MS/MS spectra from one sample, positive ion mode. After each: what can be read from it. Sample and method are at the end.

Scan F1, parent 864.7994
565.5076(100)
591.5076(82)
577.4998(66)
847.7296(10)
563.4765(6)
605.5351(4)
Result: Best ion formula, uncertain: C54H106NO6+. This scan alone may not settle the call. Some main peaks are unassigned, so the spectrum may be mixed. It comes off at 28.3 min.

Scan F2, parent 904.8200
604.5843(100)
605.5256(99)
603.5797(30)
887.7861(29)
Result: Best ion formula, uncertain: C57H108NO6+. What was isolated is the M+2 isotope of that ion. It comes off at 28.1 min.

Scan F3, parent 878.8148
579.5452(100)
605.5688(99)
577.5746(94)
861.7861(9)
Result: Best ion formula, uncertain: C55H108NO6+. It comes off at 28.7 min.

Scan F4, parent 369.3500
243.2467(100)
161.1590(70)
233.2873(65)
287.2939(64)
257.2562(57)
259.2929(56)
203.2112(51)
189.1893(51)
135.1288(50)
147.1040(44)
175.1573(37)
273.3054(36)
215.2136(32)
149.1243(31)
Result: Best ion formula, uncertain: C27H45+. This scan alone may not settle the call. Some main peaks are unassigned, so the spectrum may be mixed. It comes off at 28.5 min.

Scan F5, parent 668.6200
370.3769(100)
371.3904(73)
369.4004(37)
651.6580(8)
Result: Best ion formula, uncertain: C41H82NO5+. This scan alone may not settle the call. It comes off at 28.4 min.

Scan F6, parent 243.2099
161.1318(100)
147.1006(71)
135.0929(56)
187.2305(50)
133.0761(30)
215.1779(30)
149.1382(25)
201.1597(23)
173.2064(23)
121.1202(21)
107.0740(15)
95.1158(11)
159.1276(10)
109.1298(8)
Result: Composition C18H27+; not identified further. This scan alone may not settle the call. Some main peaks are unassigned, so the spectrum may be mixed. It comes off at 28.4 min.

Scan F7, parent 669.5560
301.2135(100) C18H30NaO2+
669.5573(99) precursor
369.3512(12) C27H45+
161.1323(4)
147.1166(4)
Result: Tentatively the lipid CE 18:3 (C45H74O2, [M+Na]+). Estimated probability 0.55. It comes off at 28.0 min.

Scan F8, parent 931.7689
647.5619(100) C41H75O5+
649.5531(94)
627.5810(73)
648.5725(30)
650.5871(28)
628.5715(23)
625.5848(10)
605.5912(10)
327.2717(4)
606.6824(4)
675.5579(3)
Result: Likely formula C59H104O6 ([M+Na]+, ion C59H104NaO6+). Class: Glycerolipids. This scan alone may not settle the call. Estimated probability 0.90. It comes off at 28.1 min.

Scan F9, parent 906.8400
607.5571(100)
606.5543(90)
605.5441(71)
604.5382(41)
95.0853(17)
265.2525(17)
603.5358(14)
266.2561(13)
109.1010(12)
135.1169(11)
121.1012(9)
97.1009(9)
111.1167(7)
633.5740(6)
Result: Best ion formula, uncertain: C57H110NO6+. What was isolated is the M+2 isotope of that ion. It comes off at 28.6 min.

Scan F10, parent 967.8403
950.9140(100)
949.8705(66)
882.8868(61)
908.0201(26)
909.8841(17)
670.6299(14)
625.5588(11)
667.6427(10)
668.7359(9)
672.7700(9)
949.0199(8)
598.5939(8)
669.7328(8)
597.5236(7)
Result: Best ion formula, uncertain: C61H111N2O6+. This ion alone may not settle the call. It comes off at 28.0 min.

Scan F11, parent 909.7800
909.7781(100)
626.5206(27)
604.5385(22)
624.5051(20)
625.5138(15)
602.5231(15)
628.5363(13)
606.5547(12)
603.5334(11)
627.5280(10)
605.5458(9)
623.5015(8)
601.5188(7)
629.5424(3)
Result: Best ion formula, uncertain: C57H104NaO6+. What was isolated is the M+2 isotope of that ion. Estimated probability 0.59. It comes off at 28.3 min.

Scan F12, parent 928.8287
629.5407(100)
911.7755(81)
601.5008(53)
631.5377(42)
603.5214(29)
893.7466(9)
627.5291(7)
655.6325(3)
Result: Composition C59H110NO6+; not identified further. It comes off at 28.2 min.

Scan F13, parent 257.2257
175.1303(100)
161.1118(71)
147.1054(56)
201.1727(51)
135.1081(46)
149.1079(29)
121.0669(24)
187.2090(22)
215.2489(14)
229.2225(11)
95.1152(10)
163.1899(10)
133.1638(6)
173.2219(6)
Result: Composition C19H29+; not identified further. This scan alone may not settle the call. Some main peaks are unassigned, so the spectrum may be mixed. It comes off at 28.5 min.

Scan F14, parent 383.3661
383.3662(100) precursor
161.1324(22) C12H17+
147.1167(19) C11H15+
135.1167(16) C10H15+
175.1481(11) C13H19+
109.1010(10) C8H13+
149.1324(10) C11H17+
243.2107(8) C18H27+
215.1792(8) C16H23+
95.0852(7) C7H11+
189.1636(7) C14H21+
203.1793(7) C15H23+
257.2262(7) C19H29+
273.2578(6) C20H33+
Result: Composition C28H47+; not identified further. Class: Steroids and steroid derivatives. Estimated probability 1.00. It comes off at 28.7 min.
Candidates, with the chance of each: Campesterol, CC(C)C(C)CCC(C)C1CCC2C3CC=C4CC(O)CCC4(C)C3CCC12C as [M+H-H2O]+ (0.30) | 6alpha-hydroxycampestanol, CC(C)C(C)CCC(C)C1CCC2C3CC(O)C4CC(O)CCC4(C)C3CCC12C as [M+H-2H2O]+ (0.04) | not listed (0.66)

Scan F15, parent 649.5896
649.5911(100) precursor
361.3099(16) C24H41O2+
373.3096(14) C25H41O2+
333.2787(12) C22H37O2+
319.2631(10) C21H35O2+
109.1010(9) C8H13+
95.0852(9) C7H11+
387.3256(8) C26H43O2+
441.3726(8) C30H49O2+
347.2940(8) C23H39O2+
321.2786(8) C21H37O2+
149.1325(6) C11H17+
123.1167(6) C9H15+
135.1168(6) C10H15+
Result: Tentatively the lipid CE 18:2 (C45H76O2, [M+H]+). Estimated probability 0.51. It comes off at 28.5 min.

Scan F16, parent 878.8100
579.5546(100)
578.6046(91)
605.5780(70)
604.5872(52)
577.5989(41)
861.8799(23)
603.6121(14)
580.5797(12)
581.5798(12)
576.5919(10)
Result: Best ion formula, uncertain: C55H106NO6+. What was isolated is the M+2 isotope of that ion. It comes off at 28.2 min.

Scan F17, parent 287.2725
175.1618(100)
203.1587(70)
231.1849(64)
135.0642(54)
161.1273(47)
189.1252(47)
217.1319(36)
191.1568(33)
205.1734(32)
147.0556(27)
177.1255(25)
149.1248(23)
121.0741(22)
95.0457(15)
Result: Composition C21H35+; not identified further. This scan alone may not settle the call. Some main peaks are unassigned, so the spectrum may be mixed. It comes off at 28.5 min.

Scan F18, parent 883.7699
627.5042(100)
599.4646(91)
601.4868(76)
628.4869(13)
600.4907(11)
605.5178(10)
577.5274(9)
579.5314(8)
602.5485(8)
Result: Best ion formula, uncertain: C55H104NaO6+. This scan alone may not settle the call. It comes off at 28.6 min.

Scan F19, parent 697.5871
329.2449(100) C20H34NaO2+
697.5884(76) precursor
369.3509(13) C27H45+
161.1324(5) C12H17+
147.1166(4) C11H15+
Result: Likely formula C47H78O2 ([M+Na]+, ion C47H78NaO2+). Class: Steroids and steroid derivatives. Estimated probability 0.95. It comes off at 28.6 min.

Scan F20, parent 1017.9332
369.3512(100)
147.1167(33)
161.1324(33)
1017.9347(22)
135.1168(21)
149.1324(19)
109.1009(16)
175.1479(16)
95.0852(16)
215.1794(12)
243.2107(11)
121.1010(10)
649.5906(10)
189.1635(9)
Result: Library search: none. No confident formula. Small ions: 161.1324 C12H17+, 149.1324 C11H17+, 147.1167 C11H15+, 135.1168 C10H15+, 121.1010 C9H13+, 109.1009 C8H13+, 95.0852 C7H11+. It comes off at 28.4 min.

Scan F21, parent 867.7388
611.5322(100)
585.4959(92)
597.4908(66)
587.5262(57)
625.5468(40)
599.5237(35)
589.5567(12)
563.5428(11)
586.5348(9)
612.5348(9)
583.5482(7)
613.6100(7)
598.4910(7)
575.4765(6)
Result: Best ion formula, uncertain: C54H100NaO6+. This scan alone may not settle the call. It comes off at 28.0 min.

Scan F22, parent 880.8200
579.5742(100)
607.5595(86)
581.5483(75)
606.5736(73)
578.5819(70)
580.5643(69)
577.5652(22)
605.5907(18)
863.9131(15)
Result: Best ion formula, uncertain: C55H108NO6+. What was isolated is the M+2 isotope of that ion. It comes off at 28.6 min.

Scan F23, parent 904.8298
605.5153(100) C38H69O5+
603.6550(50)
631.5432(17)
577.5342(16)
887.7959(13)
Result: Likely formula C57H106O6 ([M+NH4]+, ion C57H110NO6+). This scan alone may not settle the call. Estimated probability 0.74. It comes off at 28.6 min.

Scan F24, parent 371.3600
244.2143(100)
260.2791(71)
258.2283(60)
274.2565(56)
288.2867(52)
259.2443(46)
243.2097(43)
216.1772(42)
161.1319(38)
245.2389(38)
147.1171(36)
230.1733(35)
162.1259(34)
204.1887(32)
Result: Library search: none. No confident formula. Small ions: 161.1319 C12H17+, 147.1171 C11H15+. It comes off at 28.4 min.

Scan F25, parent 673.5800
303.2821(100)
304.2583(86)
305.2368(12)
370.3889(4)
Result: Best ion formula, uncertain: C45H76NaO2+. What was isolated is the M+2 isotope of that ion. It comes off at 28.5 min.

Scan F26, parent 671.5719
303.2296(100) C18H32NaO2+
671.5740(64) precursor
369.3516(17) C27H45+
304.2328(16)
147.1169(7) C11H15+
161.1326(7) C12H17+
135.1169(5) C10H15+
370.3554(4)
149.1326(4)
175.1482(4)
109.1011(3)
Result: Tentatively the lipid CE 18:2 (C45H76O2, [M+Na]+). Estimated probability 0.57. It comes off at 28.4 min.

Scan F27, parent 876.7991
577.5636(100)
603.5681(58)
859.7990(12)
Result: Composition C55H106NO6+; not identified further. This scan alone may not settle the call. It comes off at 28.1 min.

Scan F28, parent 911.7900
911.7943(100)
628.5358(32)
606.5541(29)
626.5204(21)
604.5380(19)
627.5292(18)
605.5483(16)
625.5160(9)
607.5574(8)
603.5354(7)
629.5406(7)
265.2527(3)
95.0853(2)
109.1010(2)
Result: Best ion formula, uncertain: C57H106NaO6+. Class: Glycerolipids. What was isolated is the M+2 isotope of that ion. Estimated probability 0.82. It comes off at 28.7 min.

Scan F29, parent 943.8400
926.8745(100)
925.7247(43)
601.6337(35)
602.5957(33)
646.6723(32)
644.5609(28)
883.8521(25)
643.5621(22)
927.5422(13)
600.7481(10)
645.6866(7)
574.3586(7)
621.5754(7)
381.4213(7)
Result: Best ion formula, uncertain: C59H111N2O6+. This ion alone may not settle the call. It comes off at 28.3 min.

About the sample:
Organism: Homo sapiens
Mass spectrometer: LTQ Velos ETD
Sample: method: LC-MS/MS lipidomics positive mode; clinical group: undiagnosed disease network participant (proband or relative); material: blood plasma
Project: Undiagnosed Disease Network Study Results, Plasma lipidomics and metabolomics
